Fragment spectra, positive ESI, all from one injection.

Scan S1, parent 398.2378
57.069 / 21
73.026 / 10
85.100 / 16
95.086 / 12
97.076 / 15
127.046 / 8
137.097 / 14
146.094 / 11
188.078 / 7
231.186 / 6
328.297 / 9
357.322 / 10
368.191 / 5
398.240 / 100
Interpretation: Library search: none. No formula scored well. By mass alone: 137.097 C9H13O+, 85.100 C6H13+, 57.069 C4H9+. tR 5.1 min.

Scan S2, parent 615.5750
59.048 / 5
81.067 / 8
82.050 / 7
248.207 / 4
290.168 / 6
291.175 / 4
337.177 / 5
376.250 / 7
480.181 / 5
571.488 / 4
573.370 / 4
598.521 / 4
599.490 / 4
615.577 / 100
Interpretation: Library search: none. No formula scored well. By mass alone: 59.048 C3H7O+. tR 5.2 min.

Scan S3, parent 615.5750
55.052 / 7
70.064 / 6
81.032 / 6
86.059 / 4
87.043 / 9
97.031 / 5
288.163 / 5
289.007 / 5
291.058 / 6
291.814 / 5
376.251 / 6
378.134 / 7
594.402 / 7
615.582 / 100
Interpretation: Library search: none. No formula scored well. By mass alone: 87.043 C4H7O2+, 86.059 C4H8NO+, 70.064 C4H8N+, 55.052 C4H7+. tR 4.9 min.

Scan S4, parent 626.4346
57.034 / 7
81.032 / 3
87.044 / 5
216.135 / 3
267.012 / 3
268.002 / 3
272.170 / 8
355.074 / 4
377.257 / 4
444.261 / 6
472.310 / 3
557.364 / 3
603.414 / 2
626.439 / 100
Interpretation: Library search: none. No formula scored well. By mass alone: 87.044 C4H7O2+, 57.034 C3H5O+. tR 5.1 min.

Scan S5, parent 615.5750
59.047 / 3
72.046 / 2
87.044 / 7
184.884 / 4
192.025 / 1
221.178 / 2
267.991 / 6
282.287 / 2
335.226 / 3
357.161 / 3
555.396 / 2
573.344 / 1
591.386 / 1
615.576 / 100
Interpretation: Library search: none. No formula scored well. By mass alone: 87.044 C4H7O2+, 72.046 C3H6NO+, 59.047 C3H7O+. tR 5.0 min.

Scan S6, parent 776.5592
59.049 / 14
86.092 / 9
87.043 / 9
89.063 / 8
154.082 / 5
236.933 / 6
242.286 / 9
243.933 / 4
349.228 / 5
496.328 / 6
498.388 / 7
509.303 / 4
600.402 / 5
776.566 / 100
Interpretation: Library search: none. No formula scored well. By mass alone: 87.043 C4H7O2+, 59.049 C3H7O+. tR 5.2 min.

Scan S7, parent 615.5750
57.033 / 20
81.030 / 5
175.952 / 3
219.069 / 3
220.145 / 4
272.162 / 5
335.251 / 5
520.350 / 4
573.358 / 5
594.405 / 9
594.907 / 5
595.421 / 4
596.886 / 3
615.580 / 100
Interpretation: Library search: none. No formula scored well. By mass alone: 57.033 C3H5O+. tR 5.1 min.

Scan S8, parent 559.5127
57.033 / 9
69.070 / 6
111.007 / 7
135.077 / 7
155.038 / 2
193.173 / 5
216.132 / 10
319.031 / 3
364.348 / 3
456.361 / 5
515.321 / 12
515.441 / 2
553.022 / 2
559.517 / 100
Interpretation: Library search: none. No formula scored well. By mass alone: 69.070 C5H9+, 57.033 C3H5O+. tR 5.3 min.

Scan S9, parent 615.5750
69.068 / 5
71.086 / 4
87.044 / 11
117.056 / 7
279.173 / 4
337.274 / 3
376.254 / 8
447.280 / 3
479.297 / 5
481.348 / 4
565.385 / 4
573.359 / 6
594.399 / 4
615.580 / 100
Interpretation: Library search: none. No formula scored well. By mass alone: 87.044 C4H7O2+, 71.086 C5H11+, 69.068 C5H9+. tR 5.3 min.

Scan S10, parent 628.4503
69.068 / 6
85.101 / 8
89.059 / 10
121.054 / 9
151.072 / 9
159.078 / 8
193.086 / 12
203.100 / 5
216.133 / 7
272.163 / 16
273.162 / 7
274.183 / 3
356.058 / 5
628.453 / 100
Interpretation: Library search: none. No formula scored well. By mass alone: 89.059 C4H9O2+, 85.101 C6H13+, 69.068 C5H9+. tR 5.2 min.

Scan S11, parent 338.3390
55.055 / 49 C4H7+
57.071 / 100 C4H9+
69.071 / 68 C5H9+
71.048 / 17 C4H7O+
71.085 / 37 C5H11+
79.054 / 28 C6H7+
81.071 / 16 C6H9+
83.086 / 19 C6H11+
93.072 / 15
95.086 / 15 C7H11+
100.077 / 22 C5H10NO+
107.091 / 17
111.083 / 13
316.695 / 16
Interpretation: Likely formula C22H43NO ([M+H]+, ion C22H44NO+). (p = 0.77). tR 5.4 min.

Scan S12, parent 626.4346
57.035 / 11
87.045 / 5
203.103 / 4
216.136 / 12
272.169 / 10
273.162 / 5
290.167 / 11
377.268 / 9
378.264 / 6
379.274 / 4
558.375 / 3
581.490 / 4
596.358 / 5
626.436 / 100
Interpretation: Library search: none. No formula scored well. Precursor loses C5H8 to 558.375. By mass alone: 87.045 C4H7O2+. tR 5.0 min.

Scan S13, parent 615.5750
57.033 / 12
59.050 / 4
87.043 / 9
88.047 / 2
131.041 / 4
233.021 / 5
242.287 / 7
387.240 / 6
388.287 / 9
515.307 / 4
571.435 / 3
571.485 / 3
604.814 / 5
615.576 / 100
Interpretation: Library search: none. No formula scored well. By mass alone: 87.043 C4H7O2+, 59.050 C3H7O+, 57.033 C3H5O+. tR 5.3 min.

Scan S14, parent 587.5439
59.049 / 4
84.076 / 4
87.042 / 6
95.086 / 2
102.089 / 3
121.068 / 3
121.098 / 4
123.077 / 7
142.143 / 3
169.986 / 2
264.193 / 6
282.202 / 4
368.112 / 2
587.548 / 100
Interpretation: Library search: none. No formula scored well. By mass alone: 95.086 C7H11+, 87.042 C4H7O2+, 59.049 C3H7O+. tR 5.4 min.

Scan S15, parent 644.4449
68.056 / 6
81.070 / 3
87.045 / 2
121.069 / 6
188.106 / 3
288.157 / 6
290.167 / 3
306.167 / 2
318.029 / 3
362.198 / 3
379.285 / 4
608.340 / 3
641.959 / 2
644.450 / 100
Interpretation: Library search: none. No formula scored well. By mass alone: 87.045 C4H7O2+, 81.070 C6H9+. tR 4.9 min.

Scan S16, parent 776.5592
57.032 / 3 C3H5O+
203.051 / 1 C6H12NaO6+
346.276 / 5 C22H36NO2+
346.314 / 2
347.273 / 1
464.291 / 2 C24H43NNaO6+
548.333 / 1
596.499 / 1 C37H67NNaO3+
599.288 / 1
614.501 / 1
741.988 / 1
758.536 / 1
758.577 / 1
776.567 / 100 C43H79NNaO9+ precursor
Interpretation: A weak lead: HexCer 37:3;O3, C43H79NO9, [M+Na]+. (p = 0.58). tR 5.2 min.

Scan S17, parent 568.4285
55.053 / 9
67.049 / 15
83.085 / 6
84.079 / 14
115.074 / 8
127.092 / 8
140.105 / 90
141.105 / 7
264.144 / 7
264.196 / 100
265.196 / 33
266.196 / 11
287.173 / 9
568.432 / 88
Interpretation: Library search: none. Candidate ion formulas, none certain: C31H58N3O6+ (score 0.19, explains 81%). By mass alone: 84.079 C5H10N+, 83.085 C6H11+, 55.053 C4H7+. tR 5.4 min.

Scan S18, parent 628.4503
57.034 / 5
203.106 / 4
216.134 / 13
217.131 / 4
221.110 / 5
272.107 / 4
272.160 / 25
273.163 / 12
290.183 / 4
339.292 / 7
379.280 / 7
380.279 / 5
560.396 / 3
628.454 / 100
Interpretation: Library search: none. No formula scored well. By mass alone: 57.034 C3H5O+. tR 5.1 min.

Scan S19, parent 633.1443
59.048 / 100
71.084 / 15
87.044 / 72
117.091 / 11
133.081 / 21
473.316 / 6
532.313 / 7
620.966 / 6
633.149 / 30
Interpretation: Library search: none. No formula scored well. By mass alone: 87.044 C4H7O2+, 71.084 C5H11+, 59.048 C3H7O+. tR 5.0 min.

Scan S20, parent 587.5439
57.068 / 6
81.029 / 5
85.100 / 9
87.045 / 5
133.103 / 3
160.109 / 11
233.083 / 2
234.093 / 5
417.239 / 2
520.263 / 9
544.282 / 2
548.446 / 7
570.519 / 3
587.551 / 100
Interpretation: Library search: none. No formula scored well. Precursor loses NH3 to 570.519. By mass alone: 87.045 C4H7O2+, 85.100 C6H13+, 57.068 C4H9+. tR 5.4 min.

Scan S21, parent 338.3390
55.054 / 79 C4H7+
57.071 / 61 C4H9+
62.929 / 18
69.069 / 100 C5H9+
71.083 / 34
79.052 / 15 C6H7+
81.069 / 23 C6H9+
82.071 / 19
84.088 / 23
94.071 / 17
97.100 / 46 C7H13+
149.130 / 27
174.088 / 35
219.064 / 18
Interpretation: Likely formula C22H43NO ([M+H]+, ion C22H44NO+). (p = 0.75). tR 5.5 min.

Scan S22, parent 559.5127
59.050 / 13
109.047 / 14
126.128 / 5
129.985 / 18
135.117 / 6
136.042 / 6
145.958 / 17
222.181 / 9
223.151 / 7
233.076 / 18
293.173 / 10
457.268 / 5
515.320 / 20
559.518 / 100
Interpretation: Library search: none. No formula scored well. By mass alone: 126.128 C8H16N+, 59.050 C3H7O+. tR 5.3 min.

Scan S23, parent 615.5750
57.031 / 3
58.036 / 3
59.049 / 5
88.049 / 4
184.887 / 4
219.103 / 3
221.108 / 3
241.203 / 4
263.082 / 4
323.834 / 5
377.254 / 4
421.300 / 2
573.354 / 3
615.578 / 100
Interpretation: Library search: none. No formula scored well. By mass alone: 59.049 C3H7O+. tR 4.9 min.

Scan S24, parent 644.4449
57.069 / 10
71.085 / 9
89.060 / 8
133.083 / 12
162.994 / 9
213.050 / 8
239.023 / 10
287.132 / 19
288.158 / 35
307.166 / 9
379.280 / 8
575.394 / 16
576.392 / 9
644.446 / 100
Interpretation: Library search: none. No formula scored well. By mass alone: 89.060 C4H9O2+, 71.085 C5H11+, 57.069 C4H9+. tR 5.0 min.

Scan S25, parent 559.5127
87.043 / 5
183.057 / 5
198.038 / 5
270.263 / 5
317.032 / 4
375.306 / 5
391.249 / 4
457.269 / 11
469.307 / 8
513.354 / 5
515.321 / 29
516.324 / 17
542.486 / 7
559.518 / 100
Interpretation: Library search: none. No formula scored well. Precursor loses NH3 to 542.486. By mass alone: 87.043 C4H7O2+. tR 5.5 min.

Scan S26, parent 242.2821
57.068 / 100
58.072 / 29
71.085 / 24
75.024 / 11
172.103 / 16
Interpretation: Composition C16H36N+; not identified further. Much of the strong signal is not assigned to this ion. tR 4.9 min.

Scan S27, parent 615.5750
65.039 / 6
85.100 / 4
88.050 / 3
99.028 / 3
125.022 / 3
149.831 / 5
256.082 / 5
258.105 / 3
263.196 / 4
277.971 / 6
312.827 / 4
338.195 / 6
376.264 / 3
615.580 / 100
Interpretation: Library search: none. No formula scored well. By mass alone: 85.100 C6H13+, 65.039 C5H5+. tR 5.0 min.

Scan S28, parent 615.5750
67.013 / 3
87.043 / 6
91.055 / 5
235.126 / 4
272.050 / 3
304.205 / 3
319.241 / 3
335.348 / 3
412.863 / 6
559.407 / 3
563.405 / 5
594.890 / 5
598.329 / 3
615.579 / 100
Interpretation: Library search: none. No formula scored well. By mass alone: 87.043 C4H7O2+. tR 5.1 min.

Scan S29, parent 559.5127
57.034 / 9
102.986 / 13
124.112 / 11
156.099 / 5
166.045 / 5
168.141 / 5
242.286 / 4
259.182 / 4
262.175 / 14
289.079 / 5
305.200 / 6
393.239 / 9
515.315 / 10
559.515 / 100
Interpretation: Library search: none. No formula scored well. By mass alone: 124.112 C8H14N+, 57.034 C3H5O+. tR 5.1 min.

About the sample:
The study covers: Scopulariopsis sp, Beauveria sp.
Instrument: 6545 Quadrupole Time-of-Flight
Preparation in this study: Fungal cultures on agar, extracted with ethyl acetate, analysed by LC-MS/MS on a 6545 Q-TOF (positive mode) for GNPS networking.
Sample metadata: material: fungal culture extract; extract: ethyl acetate; strain: CMB-F518
Dataset: FISH LIBRARY Lipodepsipeptides
MassIVE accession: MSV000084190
